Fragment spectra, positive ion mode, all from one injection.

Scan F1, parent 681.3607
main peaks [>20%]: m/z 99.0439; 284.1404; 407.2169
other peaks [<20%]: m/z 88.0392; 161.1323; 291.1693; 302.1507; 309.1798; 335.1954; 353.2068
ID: Small ions: 99.0439 C5H7O2+, 88.0392 C3H6NO2+. Formula: undetermined. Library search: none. Elutes at 5.7 min.

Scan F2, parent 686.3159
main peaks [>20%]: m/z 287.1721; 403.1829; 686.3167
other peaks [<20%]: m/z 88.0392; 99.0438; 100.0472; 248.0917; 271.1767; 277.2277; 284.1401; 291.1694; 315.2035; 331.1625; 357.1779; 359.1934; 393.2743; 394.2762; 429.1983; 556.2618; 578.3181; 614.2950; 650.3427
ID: Small ions: 99.0438 C5H7O2+, 88.0392 C3H6NO2+. Formula: undetermined. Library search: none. Elutes at 5.7 min.

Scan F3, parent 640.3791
main peaks [>20%]: m/z 99.0438 [C5H7O2+]
other peaks [<20%]: m/z 88.0392 [C3H6NO2+]; 117.0544; 171.1376 [C10H19O2+]; 291.1695; 407.2169 [C24H32NaO4+]; 551.3316 [C32H48NaO6+]
ID: Ion formula probably C35H55NNaO8+. Another ion of the same compound would help confirm this. Estimated probability 0.76. Elutes at 5.7 min.

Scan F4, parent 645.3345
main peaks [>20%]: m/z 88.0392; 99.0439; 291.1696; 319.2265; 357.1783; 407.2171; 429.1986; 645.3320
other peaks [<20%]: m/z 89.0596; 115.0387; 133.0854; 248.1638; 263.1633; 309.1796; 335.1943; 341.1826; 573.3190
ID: Small ions: 99.0439 C5H7O2+, 89.0596 C4H9O2+, 88.0392 C3H6NO2+. Formula: undetermined. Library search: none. Elutes at 5.7 min.

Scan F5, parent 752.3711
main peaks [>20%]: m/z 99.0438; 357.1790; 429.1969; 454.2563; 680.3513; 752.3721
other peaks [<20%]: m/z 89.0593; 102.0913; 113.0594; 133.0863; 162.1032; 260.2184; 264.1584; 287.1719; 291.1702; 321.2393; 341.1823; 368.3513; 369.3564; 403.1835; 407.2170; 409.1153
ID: Small ions: 133.0863 C6H13O3+, 113.0594 C6H9O2+, 102.0913 C5H12NO+, 99.0438 C5H7O2+, 89.0593 C4H9O2+. Formula: undetermined. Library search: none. Elutes at 5.7 min.

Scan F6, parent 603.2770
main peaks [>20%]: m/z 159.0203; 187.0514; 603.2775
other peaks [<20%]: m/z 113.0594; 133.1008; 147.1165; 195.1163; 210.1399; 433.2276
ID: Ranked ion formulas (unconfirmed): C25H48O14P+ (96% of fragment height). Top candidate: [M+H]+ of C25H47O14P. If C25H48O14P+: main product ions: 195.1163 C15H15+, 187.0514 C8H12O3P+, 159.0203 C6H8O3P+, 133.1008 C10H13+. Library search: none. Elutes at 5.9 min.

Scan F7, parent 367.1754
main peaks [>20%]: m/z 151.1116 [C10H15O+]; 155.0887 [C9H15S+]; 183.0835 [C10H15OS+]; 185.0992 [C10H17OS+]; 367.1755 [precursor]
other peaks [<20%]: m/z 75.0264; 93.0698; 95.0491; 107.0854 [C8H11+]; 109.0647 [C7H9O+]; 109.1011 [C8H13+]; 111.0803 [C7H11O+]; 121.1008 [C9H13+]; 123.0801 [C8H11O+]; 123.1166 [C9H15+]; 137.0959; 141.0367 [C7H9OS+]; 149.0959 [C10H13O+]; 152.1193; 155.0525 [C8H11OS+]; 165.0731; 167.0886
ID: Ion formula probably C20H31O2S2+. Estimated probability 0.59. Elutes at 6.2 min.
Ranked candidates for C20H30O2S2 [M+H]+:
- CC12CCC(CC1=O)C2(C)CSSCC1(C)C2CCC1(C)C(=O)C2, p=0.38
- CC1(C)C2CCC1(CSSCC13CCC(CC1=O)C3(C)C)C(=O)C2, p=0.08
- Cc1occ(CCC(C)C)c1SSc1c(CCC(C)C)coc1C, p=0.04
- 3-[(2,5-dipropylfuran-3-yl)disulfanyl]-2,5-dipropylfuran, CCCc1cc(SSc2cc(CCC)oc2CCC)c(CCC)o1, p=0.04
- not listed, p=0.46

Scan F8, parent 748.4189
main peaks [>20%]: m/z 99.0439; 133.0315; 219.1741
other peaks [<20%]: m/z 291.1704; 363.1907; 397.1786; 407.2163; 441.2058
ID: Small ions: 99.0439 C5H7O2+. Ranked ion formulas (unconfirmed): C39H62N3O9S+ (100% of fragment height). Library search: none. Elutes at 6.3 min.

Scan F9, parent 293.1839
main peaks [>20%]: m/z 133.1010 [C10H13+]; 161.1323 [C12H17+]; 204.1380 [C13H18NO+]; 293.1868 [precursor]
other peaks [<20%]: m/z 79.0543 [C6H7+]; 81.0699 [C6H9+]; 91.0541 [C7H7+]; 93.0697 [C7H9+]; 95.0854 [C7H11+]; 100.0391 [C4H6NO2+]; 102.0548 [C4H8NO2+]; 105.0698 [C8H9+]; 119.0853 [C9H11+]; 128.0705 [C6H10NO2+]; 136.0755 [C8H10NO+]; 137.0833; 147.1166 [C11H15+]; 149.1322 [C11H17+]; 159.1166 [C12H15+]; 180.0651 [C9H10NO3+]; 181.0715; 247.1442 [C14H19N2O2+]
ID: Ion formula probably C16H25N2O3+. Estimated probability 0.56. Elutes at 6.3 min.

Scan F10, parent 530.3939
main peaks [>20%]: m/z 109.0646 [C7H9O+]; 161.1322 [C12H17+]; 293.1850 [C16H25N2O3+]; 355.2010; 457.3050 [C27H41N2O4+]
other peaks [<20%]: m/z 102.0548; 107.0489; 128.0702; 133.1009; 204.1378; 401.2427 [C23H33N2O4+]; 411.2633
ID: Ion formula probably C31H52N3O4+. Estimated probability 0.81. Elutes at 6.3 min.

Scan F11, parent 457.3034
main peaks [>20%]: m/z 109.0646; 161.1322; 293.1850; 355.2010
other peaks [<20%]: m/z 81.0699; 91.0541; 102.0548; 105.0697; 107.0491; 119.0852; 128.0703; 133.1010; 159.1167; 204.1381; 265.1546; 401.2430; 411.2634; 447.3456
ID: Small ions: 161.1322 C12H17+, 133.1010 C10H13+, 109.0646 C7H9O+. Ranked ion formulas (unconfirmed): C27H41N2O4+ (97% of fragment height). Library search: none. Elutes at 6.3 min.

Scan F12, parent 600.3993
main peaks [>20%]: m/z 99.0438 [C5H7O2+]
other peaks [<20%]: m/z 88.0391; 109.0645 [C7H9O+]; 117.0543; 204.1378 [C13H18NO+]; 247.1434; 265.1538; 291.1693 [C16H23N2O3+]; 355.2008 [C21H27N2O3+]; 411.2630 [C25H35N2O3+]; 455.2892 [C27H39N2O4+]; 511.3516 [C31H47N2O4+]
ID: Ion formula probably C34H54N3O6+. Estimated probability 0.51. Elutes at 6.3 min.

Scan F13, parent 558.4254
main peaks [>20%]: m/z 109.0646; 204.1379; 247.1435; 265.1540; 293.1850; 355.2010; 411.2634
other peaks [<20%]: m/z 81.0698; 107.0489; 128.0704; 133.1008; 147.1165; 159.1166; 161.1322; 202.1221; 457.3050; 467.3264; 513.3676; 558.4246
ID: Neutral losses: C2H7N to 513.3676. Small ions: 161.1322 C12H17+, 109.0646 C7H9O+. Formula: undetermined. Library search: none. Elutes at 6.4 min.

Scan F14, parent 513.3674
main peaks [>20%]: m/z 109.0646 [C7H9O+]; 204.1379 [C13H18NO+]; 355.2009 [C21H27N2O3+]; 411.2634 [C25H35N2O3+]
other peaks [<20%]: m/z 81.0698; 107.0489 [C7H7O+]; 133.1008; 147.1163; 161.1322 [C12H17+]; 176.1429; 219.1487; 221.1643 [C13H21N2O+]; 247.1432; 265.1539 [C14H21N2O3+]; 293.1851 [C16H25N2O3+]; 329.2215 [C20H29N2O2+]; 385.2847 [C24H37N2O2+]; 429.2740; 467.3255; 513.3643 [precursor]
ID: Likely formula C31H48N2O4 ([M+H]+, ion C31H49N2O4+). Class: Benzene and substituted derivatives. Estimated probability 0.86. Elutes at 6.5 min.

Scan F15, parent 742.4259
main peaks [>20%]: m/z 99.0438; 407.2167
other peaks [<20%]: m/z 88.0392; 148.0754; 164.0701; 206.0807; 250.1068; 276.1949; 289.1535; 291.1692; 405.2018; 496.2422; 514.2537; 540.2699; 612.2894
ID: Small ions: 99.0438 C5H7O2+, 88.0392 C3H6NO2+. Ranked ion formulas (unconfirmed): C40H60N3O10+ (100% of fragment height). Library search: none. Elutes at 6.6 min.

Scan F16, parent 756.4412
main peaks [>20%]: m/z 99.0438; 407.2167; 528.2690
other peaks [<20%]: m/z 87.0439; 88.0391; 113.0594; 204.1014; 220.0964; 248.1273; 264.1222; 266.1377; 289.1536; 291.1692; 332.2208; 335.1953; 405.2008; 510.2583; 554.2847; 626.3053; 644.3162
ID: Small ions: 113.0594 C6H9O2+, 99.0438 C5H7O2+, 88.0391 C3H6NO2+. Ranked ion formulas (unconfirmed): C41H62N3O10+ (100% of fragment height). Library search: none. Elutes at 6.6 min.

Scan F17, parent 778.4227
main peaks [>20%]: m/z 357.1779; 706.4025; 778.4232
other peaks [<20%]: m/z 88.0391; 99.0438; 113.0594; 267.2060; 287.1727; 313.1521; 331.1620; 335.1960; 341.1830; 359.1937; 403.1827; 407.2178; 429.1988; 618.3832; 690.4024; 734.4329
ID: Small ions: 113.0594 C6H9O2+, 99.0438 C5H7O2+, 88.0391 C3H6NO2+. Formula: undetermined. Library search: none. Elutes at 6.6 min.

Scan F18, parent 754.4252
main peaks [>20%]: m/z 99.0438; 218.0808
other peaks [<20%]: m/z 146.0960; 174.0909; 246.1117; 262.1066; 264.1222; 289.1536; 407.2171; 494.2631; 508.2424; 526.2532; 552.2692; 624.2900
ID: Small ions: 99.0438 C5H7O2+. Ranked ion formulas (unconfirmed): C37H66NNaO11P+ (100% of fragment height). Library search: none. Elutes at 6.7 min.

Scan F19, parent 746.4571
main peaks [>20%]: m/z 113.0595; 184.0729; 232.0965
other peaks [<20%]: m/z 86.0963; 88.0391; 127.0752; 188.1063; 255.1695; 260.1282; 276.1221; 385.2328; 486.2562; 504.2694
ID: Small ions: 113.0595 C6H9O2+. Ranked ion formulas (unconfirmed): C40H64N3O10+ (98% of fragment height). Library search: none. Elutes at 6.8 min.

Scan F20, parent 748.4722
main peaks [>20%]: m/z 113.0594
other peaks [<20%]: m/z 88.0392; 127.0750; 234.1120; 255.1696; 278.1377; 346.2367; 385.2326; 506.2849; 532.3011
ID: Small ions: 127.0750 C7H11O2+, 113.0594 C6H9O2+, 88.0392 C3H6NO2+. Ranked ion formulas (unconfirmed): C40H66N3O10+ (100% of fragment height). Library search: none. Elutes at 6.8 min.

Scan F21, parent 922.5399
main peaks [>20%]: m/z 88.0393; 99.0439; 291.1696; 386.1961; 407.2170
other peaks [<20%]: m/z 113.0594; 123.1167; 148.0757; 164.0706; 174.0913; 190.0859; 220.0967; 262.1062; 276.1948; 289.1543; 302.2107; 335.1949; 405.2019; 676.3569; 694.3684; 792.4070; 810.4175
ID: Small ions: 113.0594 C6H9O2+, 99.0439 C5H7O2+, 88.0393 C3H6NO2+. Formula: undetermined. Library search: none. Elutes at 7.0 min.

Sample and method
Organism: Homo sapiens
MS platform: Q Exactive
Material: tooth powder
Method: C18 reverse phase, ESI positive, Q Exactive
Clinical group: no disease reported
Extract: methanol-water (1:1)
Title: phase2 1000 teeth
Keywords: Teeth, Stains
MassIVE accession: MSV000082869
